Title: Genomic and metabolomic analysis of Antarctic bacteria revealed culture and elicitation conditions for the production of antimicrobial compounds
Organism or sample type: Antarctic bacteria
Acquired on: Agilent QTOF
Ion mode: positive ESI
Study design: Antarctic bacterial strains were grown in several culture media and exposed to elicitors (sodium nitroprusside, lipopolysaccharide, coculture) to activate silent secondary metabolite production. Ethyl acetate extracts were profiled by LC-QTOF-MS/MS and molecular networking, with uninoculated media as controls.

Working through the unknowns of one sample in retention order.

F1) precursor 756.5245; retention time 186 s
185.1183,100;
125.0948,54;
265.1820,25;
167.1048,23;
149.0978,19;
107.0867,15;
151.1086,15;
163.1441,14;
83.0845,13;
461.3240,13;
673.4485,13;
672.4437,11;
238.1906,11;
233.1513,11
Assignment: The ion is C41H74NO11+. A better scan would help confirm this.
Peak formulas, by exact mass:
- 83.0845 = C6H11+
- 107.0867 = C8H11+
- 125.0948 = C8H13O+
- 167.1048 = C10H15O2+
- 185.1183 = C10H17O3+
- 233.1513 = C15H21O2+
- 461.3240 = C28H45O5+
- 672.4437 = C39H62NO8+
- 673.4485 = C36H65O11+

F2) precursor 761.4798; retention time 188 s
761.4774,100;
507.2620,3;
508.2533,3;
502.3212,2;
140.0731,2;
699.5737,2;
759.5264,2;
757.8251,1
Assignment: The ion is C41H70NaO11+. This ion alone may not settle the call.

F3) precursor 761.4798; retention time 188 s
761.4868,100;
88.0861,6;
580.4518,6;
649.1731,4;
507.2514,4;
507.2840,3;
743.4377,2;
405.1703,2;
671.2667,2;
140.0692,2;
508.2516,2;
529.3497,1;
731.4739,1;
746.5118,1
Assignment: The ion is C41H70NaO11+. This ion alone may not settle the call.

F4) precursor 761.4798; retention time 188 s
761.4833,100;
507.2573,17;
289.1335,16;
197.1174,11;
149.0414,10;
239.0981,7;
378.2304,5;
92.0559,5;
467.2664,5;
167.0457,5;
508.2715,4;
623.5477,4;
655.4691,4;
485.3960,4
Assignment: The ion is C41H70NaO11+. This ion alone may not settle the call.

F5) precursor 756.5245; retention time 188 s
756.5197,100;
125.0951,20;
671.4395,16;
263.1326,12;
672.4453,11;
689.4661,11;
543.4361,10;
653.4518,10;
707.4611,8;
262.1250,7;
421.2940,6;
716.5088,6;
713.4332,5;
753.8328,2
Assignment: Tentative composition C41H74NO11+. A better scan would help confirm this.
Peak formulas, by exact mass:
- 125.0951 = C8H13O+
- 262.1250 = C11H20NO6+
- 421.2940 = C25H41O5+
- 543.4361 = C35H59O4+
- 671.4395 = C36H63O11+
- 672.4453 = C39H62NO8+
- 756.5197 = C41H74NO11+ (precursor)

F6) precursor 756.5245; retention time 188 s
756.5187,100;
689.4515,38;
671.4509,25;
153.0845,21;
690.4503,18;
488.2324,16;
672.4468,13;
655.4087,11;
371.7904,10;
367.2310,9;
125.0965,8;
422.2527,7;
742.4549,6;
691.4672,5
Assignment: Tentative composition C41H74NO11+. A better scan would help confirm this.
Peak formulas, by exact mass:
- 125.0965 = C8H13O+
- 367.2310 = C17H35O8+
- 422.2527 = C23H36NO6+
- 655.4087 = C35H59O11+
- 671.4509 = C40H63O8+
- 672.4468 = C39H62NO8+
- 690.4503 = C39H64NO9+
- 756.5187 = C41H74NO11+ (precursor)

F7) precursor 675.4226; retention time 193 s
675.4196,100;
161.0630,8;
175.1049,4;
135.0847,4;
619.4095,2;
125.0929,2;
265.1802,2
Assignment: Tentative composition C40H60NaO7+. A better scan would help confirm this.

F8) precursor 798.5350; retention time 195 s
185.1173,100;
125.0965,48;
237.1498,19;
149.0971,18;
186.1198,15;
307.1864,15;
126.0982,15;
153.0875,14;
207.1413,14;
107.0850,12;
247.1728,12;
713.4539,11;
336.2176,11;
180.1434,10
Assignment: [M+NH4]+ of C43H72O12; a weak lead is COC(=O)C(C)C1OC(CC2CC(OC)C(C)C3(O2)OC(C)(C2CCC(C)(C4OC(C5OC(O)(COC(C)=O)C(C)CC5C)CC4C)O2)CC3C)CCC1C or something close to it.
Candidates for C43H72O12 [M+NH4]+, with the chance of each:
- 0.35 COC(=O)C(C)C1OC(CC2CC(OC)C(C)C3(O2)OC(C)(C2CCC(C)(C4OC(C5OC(O)(COC(C)=O)C(C)CC5C)CC4C)O2)CC3C)CCC1C
- 0.65 other
Peak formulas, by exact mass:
- 107.0850 = C8H11+
- 125.0965 = C8H13O+
- 149.0971 = C10H13O+
- 185.1173 = C10H17O3+
- 307.1864 = C18H27O4+
- 336.2176 = C19H30NO4+
- 713.4539 = C42H65O9+

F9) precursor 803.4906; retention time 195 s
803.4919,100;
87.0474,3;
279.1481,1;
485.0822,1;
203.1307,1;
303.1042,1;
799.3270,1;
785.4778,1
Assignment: The ion is C43H72NaO12+. This ion alone may not settle the call.

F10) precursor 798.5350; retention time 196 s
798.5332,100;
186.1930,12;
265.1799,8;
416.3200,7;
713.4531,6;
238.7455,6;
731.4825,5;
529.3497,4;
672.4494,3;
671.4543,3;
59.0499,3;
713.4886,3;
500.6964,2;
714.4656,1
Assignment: The ion is C43H76NO12+. A better scan would help confirm this.

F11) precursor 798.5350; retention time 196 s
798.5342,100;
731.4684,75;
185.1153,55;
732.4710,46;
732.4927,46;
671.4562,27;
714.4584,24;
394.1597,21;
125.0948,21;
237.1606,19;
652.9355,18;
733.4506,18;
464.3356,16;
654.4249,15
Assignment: The ion is C43H76NO12+. A better scan would help confirm this.
Peak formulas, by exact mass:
- 125.0948 = C8H13O+
- 185.1153 = C10H17O3+
- 237.1606 = C18H21+
- 464.3356 = C27H46NO5+
- 654.4249 = C35H60NO10+
- 714.4584 = C41H64NO9+
- 731.4684 = C42H67O10+
- 732.4710 = C41H66NO10+
- 732.4927 = C38H70NO12+
- 798.5342 = C43H76NO12+ (precursor)

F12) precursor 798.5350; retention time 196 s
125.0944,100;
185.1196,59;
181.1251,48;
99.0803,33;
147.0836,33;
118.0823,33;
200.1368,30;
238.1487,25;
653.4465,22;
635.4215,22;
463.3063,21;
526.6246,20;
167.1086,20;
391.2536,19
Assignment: The ion is C43H76NO12+. A better scan would help confirm this.
Peak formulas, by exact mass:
- 99.0803 = C6H11O+
- 125.0944 = C8H13O+
- 463.3063 = C27H43O6+
- 653.4465 = C33H65O12+

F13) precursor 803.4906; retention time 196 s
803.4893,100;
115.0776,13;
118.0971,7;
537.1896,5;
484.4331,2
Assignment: The ion is C43H72NaO12+. This ion alone may not settle the call.

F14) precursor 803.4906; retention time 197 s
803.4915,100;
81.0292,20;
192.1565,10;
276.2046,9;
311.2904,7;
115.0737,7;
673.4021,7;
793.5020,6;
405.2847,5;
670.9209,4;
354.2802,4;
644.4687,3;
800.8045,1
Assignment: [M+Na]+ of C43H72O12; a weak lead is COC(=O)C(C)C1OC(CC2CC(OC)C(C)C3(O2)OC(C)(C2CCC(C)(C4OC(C5OC(O)(COC(C)=O)C(C)CC5C)CC4C)O2)CC3C)CCC1C or something close to it. This ion alone may not settle the call.
Peak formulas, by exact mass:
- 81.0292 = C3H6NaO+
- 115.0737 = C6H11O2+
- 311.2904 = C20H39O2+
- 405.2847 = C21H41O7+
- 803.4915 = C43H72NaO12+ (precursor)

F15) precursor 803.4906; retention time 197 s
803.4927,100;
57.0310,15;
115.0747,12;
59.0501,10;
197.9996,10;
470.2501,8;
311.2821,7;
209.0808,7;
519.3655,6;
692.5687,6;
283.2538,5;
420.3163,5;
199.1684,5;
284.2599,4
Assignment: The ion is C43H72NaO12+. This ion alone may not settle the call.
Peak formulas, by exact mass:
- 59.0501 = C3H7O+
- 115.0747 = C6H11O2+
- 199.1684 = C12H23O2+
- 209.0808 = C11H13O4+
- 803.4927 = C43H72NaO12+ (precursor)

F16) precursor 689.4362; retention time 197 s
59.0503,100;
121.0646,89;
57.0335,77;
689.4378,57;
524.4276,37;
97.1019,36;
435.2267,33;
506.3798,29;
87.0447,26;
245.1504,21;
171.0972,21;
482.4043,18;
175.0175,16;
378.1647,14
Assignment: Low-mass fragments fit 97.1019 C7H13+, 87.0447 C4H7O2+, 59.0503 C3H7O+, 57.0335 C3H5O+.

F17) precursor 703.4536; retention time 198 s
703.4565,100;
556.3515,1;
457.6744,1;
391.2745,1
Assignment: Tentative composition C42H64NaO7+. A better scan would help confirm this.

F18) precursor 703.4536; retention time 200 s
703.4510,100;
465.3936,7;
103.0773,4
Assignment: Likely formula C42H64O7 ([M+Na]+, ion C42H64NaO7+). A better scan would help confirm this.
Candidates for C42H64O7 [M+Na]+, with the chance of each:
- 0.35 CCCCCCCCCCCCCCCCCC(=O)OCC(O)C1OC(c2ccc(C)c(C)c2)OC2COC(c3ccc(C)c(C)c3)OC21
- 0.65 other

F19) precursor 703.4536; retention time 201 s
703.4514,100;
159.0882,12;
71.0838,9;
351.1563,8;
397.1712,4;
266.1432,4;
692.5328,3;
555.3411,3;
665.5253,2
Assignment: Tentative composition C42H64NaO7+. A better scan would help confirm this.

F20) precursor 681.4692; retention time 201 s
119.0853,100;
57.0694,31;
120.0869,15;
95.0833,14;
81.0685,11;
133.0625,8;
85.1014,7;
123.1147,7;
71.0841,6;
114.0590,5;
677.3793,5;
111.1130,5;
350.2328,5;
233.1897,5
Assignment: Tentative composition C35H70O10P+.
Peak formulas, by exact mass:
- 57.0694 = C4H9+
- 71.0841 = C5H11+
- 81.0685 = C6H9+
- 85.1014 = C6H13+
- 119.0853 = C9H11+
- 233.1897 = C16H25O+

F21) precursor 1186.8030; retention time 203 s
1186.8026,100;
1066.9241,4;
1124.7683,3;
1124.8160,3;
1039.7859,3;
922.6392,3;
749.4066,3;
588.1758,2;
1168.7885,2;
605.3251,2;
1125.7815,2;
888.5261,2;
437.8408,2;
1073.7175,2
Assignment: Neutral losses: H2O to 1168.7885.

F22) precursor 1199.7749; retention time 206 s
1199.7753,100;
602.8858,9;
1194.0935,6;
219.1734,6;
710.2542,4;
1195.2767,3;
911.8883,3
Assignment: Tentative composition C73H108NaO12+. A better scan would help confirm this.

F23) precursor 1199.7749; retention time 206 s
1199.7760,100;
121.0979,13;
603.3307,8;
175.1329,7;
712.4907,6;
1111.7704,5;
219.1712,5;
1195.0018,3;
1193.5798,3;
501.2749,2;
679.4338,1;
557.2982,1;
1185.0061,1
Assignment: Tentatively Antioxidant 1010, CC(C)(C)c1cc(CCC(=O)OCC(COC(=O)CCc2cc(C(C)(C)C)c(O)c(C(C)(C)C)c2)(COC(=O)CCc2cc(C(C)(C)C)c(O)c(C(C)(C)C)c2)COC(=O)CCc2cc(C(C)(C)C)c(O)c(C(C)(C)C)c2)cc(C(C)(C)C)c1O (C73H108O12, [M+Na]+). A better scan would help confirm this.
Candidates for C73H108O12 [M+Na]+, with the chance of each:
- 0.59 Antioxidant 1010, CC(C)(C)c1cc(CCC(=O)OCC(COC(=O)CCc2cc(C(C)(C)C)c(O)c(C(C)(C)C)c2)(COC(=O)CCc2cc(C(C)(C)C)c(O)c(C(C)(C)C)c2)COC(=O)CCc2cc(C(C)(C)C)c(O)c(C(C)(C)C)c2)cc(C(C)(C)C)c1O
- 0.41 other
Peak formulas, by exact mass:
- 175.1329 = C9H19O3+
- 219.1712 = C13H24NaO+
- 1199.7760 = C73H108NaO12+ (precursor)

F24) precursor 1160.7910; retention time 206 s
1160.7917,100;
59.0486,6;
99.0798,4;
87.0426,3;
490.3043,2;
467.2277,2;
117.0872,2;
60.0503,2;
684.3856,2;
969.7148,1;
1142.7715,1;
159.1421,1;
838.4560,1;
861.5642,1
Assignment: Low-mass fragments fit 87.0426 C4H7O2+, 59.0486 C3H7O+.

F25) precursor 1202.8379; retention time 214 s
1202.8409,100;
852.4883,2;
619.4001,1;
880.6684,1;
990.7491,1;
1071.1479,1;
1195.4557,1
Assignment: Tentative composition C62H112N11O12+.

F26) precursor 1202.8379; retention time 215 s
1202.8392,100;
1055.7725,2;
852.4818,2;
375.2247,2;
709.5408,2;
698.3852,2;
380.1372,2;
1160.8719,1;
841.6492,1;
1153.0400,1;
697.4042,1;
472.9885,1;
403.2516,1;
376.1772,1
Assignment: Tentative composition C62H112N11O12+.
Peak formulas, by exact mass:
- 852.4818 = C39H66N9O12+
- 1202.8392 = C62H112N11O12+ (precursor)

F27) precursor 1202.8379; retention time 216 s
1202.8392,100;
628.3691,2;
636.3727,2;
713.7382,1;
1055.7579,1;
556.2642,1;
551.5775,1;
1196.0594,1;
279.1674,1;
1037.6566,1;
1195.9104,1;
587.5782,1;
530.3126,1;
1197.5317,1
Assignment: Tentative composition C62H112N11O12+.

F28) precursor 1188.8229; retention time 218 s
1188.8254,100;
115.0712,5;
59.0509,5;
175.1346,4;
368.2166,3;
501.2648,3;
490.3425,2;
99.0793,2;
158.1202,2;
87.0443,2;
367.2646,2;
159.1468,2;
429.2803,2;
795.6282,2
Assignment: Low-mass fragments fit 87.0443 C4H7O2+.

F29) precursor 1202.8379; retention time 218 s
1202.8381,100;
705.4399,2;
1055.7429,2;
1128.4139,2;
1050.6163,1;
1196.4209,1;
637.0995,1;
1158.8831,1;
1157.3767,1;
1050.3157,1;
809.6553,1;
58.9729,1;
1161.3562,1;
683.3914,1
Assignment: Tentative composition C62H112N11O12+.
